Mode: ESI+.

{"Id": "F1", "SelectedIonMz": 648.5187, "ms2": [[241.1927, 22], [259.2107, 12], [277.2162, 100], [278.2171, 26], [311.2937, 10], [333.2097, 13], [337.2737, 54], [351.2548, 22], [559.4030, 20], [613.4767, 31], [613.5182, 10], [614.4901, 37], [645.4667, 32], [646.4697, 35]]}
Ion formula probably C39H70NO6+. Confidence 0.81. Eluted at 605 s.

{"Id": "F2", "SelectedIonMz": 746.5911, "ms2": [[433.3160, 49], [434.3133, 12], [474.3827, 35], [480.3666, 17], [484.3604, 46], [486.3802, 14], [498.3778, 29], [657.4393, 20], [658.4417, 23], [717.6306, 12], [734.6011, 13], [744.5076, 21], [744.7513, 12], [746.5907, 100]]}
Ion formula probably C45H80NO7+. Eluted at 673 s.

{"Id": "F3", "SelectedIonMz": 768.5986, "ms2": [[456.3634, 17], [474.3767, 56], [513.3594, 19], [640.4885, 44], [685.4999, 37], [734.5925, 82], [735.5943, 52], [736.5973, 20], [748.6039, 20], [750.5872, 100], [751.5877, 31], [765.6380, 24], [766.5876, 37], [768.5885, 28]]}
Ion formula probably C44H82NO9+. Eluted at 675 s.

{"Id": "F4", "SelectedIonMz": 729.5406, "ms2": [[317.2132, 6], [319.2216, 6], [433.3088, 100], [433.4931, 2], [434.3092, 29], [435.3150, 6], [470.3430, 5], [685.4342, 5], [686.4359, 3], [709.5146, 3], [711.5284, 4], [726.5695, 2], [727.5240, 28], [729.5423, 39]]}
Ion formula probably C46H74NaO5+. Confidence 0.51. Eluted at 694 s.

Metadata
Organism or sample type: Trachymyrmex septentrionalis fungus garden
Instrument: maXis
Run details: extract: dichloromethane/methanol; material: fungus garden; method: C18 reversed phase, ESI, maXis Q-TOF
Title: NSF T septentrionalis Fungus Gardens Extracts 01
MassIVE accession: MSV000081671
